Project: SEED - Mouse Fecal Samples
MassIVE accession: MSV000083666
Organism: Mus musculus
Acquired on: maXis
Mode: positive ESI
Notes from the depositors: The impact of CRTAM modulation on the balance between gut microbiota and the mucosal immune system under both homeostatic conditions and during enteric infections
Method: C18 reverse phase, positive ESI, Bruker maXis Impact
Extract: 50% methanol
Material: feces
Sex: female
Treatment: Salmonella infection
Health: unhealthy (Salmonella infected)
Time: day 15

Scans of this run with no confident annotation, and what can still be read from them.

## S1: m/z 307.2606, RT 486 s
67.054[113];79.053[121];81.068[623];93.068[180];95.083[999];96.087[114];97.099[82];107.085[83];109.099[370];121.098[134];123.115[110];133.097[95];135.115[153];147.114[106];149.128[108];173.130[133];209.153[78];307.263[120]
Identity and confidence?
C20H35O2+; most likely C20H34O2 as [M+H]+. No structure assigned.
Annotated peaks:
- m/z 307.263 C20H35O2+ (precursor)
- m/z 209.153 C13H21O2+ (loss of C7H14)
- m/z 147.114 C11H15+ (loss of C9H20O2)
- m/z 135.115 C10H15+ (loss of C10H20O2)
- m/z 123.115 C9H15+ (loss of C11H20O2)
- m/z 121.098 C9H13+ (loss of C11H22O2)
- m/z 109.099 C8H13+ (loss of C12H22O2)
- m/z 107.085 C8H11+
- m/z 97.099 C7H13+
- m/z 95.083 C7H11+
- m/z 93.068 C7H9+
- m/z 81.068 C6H9+
- m/z 79.053 C6H7+
- m/z 67.054 C5H7+

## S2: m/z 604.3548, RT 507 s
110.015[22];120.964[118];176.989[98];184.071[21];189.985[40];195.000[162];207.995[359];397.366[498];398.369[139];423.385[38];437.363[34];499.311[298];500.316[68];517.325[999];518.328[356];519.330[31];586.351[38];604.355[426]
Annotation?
Likely the lipid LPS 22:0 (C28H56NO9P, [M+Na]+).
Annotated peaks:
- m/z 604.355 C28H56NNaO9P+ (precursor)
- m/z 397.366 C25H49O3+

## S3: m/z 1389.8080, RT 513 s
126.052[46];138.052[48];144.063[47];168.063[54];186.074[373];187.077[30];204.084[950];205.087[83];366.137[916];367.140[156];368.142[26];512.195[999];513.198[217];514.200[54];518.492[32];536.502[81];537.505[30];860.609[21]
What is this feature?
[M+H]+ of C66H120N2O28; a weak lead is Fuc-GA1 t18:0/16:1, CCCCCCC=CCCCCCCCC(=O)NC(COC1OC(CO)C(OC2OC(CO)C(OC3OC(CO)C(O)C(OC4OC(CO)C(O)C(O)C4OC4OC(C)C(O)C(O)C4O)C3NC(C)=O)C(O)C2O)C(O)C1O)C(O)C(O)CCCCCCCCCCCCCC or something close to it. Class: Sphingolipids. A better scan would help confirm this.
Structure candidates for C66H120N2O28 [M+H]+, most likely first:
- Fuc-GA1 t18:0/16:1, CCCCCCC=CCCCCCCCC(=O)NC(COC1OC(CO)C(OC2OC(CO)C(OC3OC(CO)C(O)C(OC4OC(CO)C(O)C(O)C4OC4OC(C)C(O)C(O)C4O)C3NC(C)=O)C(O)C2O)C(O)C1O)C(O)C(O)CCCCCCCCCCCCCC: 12%
- not listed: 88%
Annotated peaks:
- m/z 366.137 C14H24NO10+
- m/z 204.084 C8H14NO5+
- m/z 186.074 C8H12NO4+
- m/z 168.063 C8H10NO3+
- m/z 144.063 C6H10NO3+
- m/z 126.052 C6H8NO2+

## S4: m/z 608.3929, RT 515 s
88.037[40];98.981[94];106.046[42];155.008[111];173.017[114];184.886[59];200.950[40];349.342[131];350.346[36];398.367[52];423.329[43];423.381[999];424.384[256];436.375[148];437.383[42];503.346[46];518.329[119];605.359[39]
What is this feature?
Tentatively the lipid LPS 24:1 (C30H58NO9P, [M+H]+).
Annotated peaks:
- m/z 503.346 C27H52O6P+ (loss of C3H7NO3)
- m/z 436.375 C27H50NO3+ (loss of C3H9O6P)
- m/z 423.381 C27H51O3+ (loss of C3H8NO6P)
- m/z 349.342 C24H45O+
- m/z 155.008 C3H8O5P+
- m/z 88.037 C3H6NO2+

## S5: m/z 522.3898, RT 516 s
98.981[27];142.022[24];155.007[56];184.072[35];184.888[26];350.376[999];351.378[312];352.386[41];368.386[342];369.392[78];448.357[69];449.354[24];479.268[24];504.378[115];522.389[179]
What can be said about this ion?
Tentatively the lipid LPE O-22:1 (C27H56NO6P, [M+H]+).
Annotated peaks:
- m/z 522.389 C27H57NO6P+ (precursor)
- m/z 504.378 C27H55NO5P+ (loss of H2O)
- m/z 368.386 C24H50NO+ (loss of C3H7O5P)
- m/z 350.376 C24H48N+ (loss of C3H9O6P)

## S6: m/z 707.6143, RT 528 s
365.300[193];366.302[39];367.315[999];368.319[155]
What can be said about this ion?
Tentative composition C42H84NaO6+.
Structure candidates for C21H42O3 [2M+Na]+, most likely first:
- Propylene glycol monostearate, CCCCCCCCCCCCCCCCCC(=O)OCC(C)O: 17%
- methyl 3-hydroxy-10,17-dimethyloctadecanoate, COC(=O)CC(O)CCCCCCC(C)CCCCCCC(C)C: 3%
- not listed: 80%

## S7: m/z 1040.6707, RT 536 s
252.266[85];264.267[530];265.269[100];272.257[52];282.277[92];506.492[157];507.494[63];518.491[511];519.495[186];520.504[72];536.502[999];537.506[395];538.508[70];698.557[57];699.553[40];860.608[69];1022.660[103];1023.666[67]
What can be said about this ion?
C52H98NO19+; most likely C52H97NO19 as [M+H]+. No structure assigned.
Annotated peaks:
- m/z 1022.660 C52H96NO18+ (loss of H2O)
- m/z 860.608 C46H86NO13+ (loss of C6H12O6)
- m/z 698.557 C40H76NO8+
- m/z 518.491 C34H64NO2+
- m/z 506.492 C33H64NO2+
- m/z 282.277 C18H36NO+
- m/z 272.257 C16H34NO2+
- m/z 264.267 C18H34N+
- m/z 252.266 C17H34N+

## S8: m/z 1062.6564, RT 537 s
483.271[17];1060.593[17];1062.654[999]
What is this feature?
Tentative composition C52H97NNaO19+. Another ion of the same compound would help confirm this.
